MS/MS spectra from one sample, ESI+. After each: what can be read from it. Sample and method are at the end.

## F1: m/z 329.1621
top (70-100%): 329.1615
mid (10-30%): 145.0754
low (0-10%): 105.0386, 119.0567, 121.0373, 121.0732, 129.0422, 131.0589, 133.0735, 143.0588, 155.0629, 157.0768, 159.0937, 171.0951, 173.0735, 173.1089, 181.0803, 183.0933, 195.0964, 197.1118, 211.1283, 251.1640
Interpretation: Best ion formula, uncertain: C17H21N4O3+. RT = 3.6 min

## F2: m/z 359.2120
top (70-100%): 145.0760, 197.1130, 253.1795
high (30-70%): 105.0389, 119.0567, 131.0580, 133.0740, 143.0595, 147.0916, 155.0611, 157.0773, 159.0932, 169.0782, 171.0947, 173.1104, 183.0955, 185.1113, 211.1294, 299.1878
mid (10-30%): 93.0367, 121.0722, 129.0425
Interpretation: By mass alone: 145.0760 C9H9N2+. RT = 5.5 min

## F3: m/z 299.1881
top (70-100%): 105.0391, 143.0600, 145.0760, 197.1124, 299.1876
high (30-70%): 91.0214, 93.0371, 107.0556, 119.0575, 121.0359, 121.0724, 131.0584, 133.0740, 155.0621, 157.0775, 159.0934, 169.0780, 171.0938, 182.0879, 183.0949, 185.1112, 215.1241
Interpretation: By mass alone: 145.0760 C9H9N2+, 143.0600 C9H7N2+. RT = 3.9 min

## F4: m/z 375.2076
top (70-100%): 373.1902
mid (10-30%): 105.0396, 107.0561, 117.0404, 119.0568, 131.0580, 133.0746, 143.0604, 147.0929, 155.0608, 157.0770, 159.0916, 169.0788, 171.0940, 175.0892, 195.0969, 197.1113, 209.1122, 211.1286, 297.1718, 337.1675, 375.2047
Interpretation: By mass alone: 155.0608 C10H7N2+, 143.0604 C9H7N2+. RT = 3.7 min

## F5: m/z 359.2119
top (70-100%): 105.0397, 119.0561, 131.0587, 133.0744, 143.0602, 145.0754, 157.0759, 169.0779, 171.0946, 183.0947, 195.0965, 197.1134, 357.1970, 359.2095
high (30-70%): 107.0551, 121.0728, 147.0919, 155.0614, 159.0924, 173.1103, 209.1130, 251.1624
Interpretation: By mass alone: 157.0759 C10H9N2+, 145.0754 C9H9N2+, 143.0602 C9H7N2+. RT = 4.2 min

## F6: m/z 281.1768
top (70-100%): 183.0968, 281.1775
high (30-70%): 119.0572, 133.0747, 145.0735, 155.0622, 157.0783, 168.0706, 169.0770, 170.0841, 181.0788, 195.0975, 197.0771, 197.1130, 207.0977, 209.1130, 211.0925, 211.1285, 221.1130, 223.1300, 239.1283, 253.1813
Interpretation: Precursor loses CO to 253.1813, C3H6 to 239.1283. RT = 4.6 min

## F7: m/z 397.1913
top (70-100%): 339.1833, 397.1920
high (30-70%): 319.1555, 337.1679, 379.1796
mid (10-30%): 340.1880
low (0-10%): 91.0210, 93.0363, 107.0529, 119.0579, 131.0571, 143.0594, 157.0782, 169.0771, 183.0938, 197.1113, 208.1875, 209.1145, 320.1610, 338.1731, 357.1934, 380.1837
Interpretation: Precursor loses H2O to 379.1796. RT = 3.7 min

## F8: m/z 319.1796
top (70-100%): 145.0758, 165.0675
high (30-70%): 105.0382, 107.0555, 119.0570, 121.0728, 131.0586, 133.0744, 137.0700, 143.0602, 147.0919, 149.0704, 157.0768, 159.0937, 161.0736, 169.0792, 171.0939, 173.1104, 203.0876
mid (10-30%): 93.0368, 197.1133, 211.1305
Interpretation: Best ion formula, uncertain: C21H23N2O+. May be an in-source fragment. Some main peaks are unassigned, so the spectrum may be mixed. RT = 3.6 min

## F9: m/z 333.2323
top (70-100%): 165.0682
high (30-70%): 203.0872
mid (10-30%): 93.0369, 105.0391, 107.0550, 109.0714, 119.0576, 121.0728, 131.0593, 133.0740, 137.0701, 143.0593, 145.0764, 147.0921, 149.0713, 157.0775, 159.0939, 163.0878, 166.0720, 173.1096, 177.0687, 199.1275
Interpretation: By mass alone: 145.0764 C9H9N2+. RT = 4.9 min

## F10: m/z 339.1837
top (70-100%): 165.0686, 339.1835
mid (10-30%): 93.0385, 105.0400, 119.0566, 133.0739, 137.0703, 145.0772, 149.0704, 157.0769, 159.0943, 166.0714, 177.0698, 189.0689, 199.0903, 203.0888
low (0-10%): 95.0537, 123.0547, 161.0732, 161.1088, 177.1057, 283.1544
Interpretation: No annotation. RT = 3.6 min

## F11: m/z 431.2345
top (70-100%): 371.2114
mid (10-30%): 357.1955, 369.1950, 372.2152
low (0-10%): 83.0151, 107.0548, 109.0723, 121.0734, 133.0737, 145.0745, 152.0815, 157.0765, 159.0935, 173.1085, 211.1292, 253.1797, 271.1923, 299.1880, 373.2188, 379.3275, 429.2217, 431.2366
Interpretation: Precursor loses C2H4O2 to 371.2114. By mass alone: 152.0815 C7H10N3O+. RT = 4.8 min

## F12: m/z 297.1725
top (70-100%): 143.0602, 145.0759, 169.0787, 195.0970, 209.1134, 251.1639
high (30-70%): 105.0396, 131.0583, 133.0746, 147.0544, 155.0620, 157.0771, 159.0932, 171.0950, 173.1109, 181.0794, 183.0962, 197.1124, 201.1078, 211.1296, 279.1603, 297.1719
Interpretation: Precursor loses H2O to 279.1603. By mass alone: 145.0759 C9H9N2+, 143.0602 C9H7N2+. RT = 3.8 min

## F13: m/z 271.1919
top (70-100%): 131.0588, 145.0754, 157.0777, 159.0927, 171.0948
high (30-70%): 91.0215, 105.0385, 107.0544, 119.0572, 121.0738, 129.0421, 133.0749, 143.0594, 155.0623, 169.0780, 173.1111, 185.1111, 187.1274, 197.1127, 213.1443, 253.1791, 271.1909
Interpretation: Unassigned. RT = 4.6 min

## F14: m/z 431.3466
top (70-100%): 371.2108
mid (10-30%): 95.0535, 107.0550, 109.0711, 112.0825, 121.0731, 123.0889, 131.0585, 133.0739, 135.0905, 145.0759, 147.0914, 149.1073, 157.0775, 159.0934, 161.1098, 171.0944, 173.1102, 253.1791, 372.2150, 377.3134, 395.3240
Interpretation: Precursor loses 2 H2O to 395.3240, 3 H2O to 377.3134. By mass alone: 149.1073 C9H13N2+, 145.0759 C9H9N2+. RT = 4.9 min

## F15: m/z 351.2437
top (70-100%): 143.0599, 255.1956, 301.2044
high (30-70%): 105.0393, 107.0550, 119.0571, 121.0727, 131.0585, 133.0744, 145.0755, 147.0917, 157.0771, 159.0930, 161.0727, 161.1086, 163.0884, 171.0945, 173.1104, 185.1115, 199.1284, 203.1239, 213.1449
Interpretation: By mass alone: 145.0755 C9H9N2+, 143.0599 C9H7N2+. RT = 4.9 min

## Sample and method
Organism: Sarcophyton glaucum
MS platform: maXis
Study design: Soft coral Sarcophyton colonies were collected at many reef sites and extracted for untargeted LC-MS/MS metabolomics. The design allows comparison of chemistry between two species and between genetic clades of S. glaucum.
Sample metadata: material: soft coral tissue, dried; genotype: clade F; latitude and longitude as deposited: 7.27 N, 134.53 E; method: C18 reverse phase, ESI positive, maXis; extract: dichloromethane-methanol (1:1)
Dataset: Sarcophyton coral samples from Palau
Accession: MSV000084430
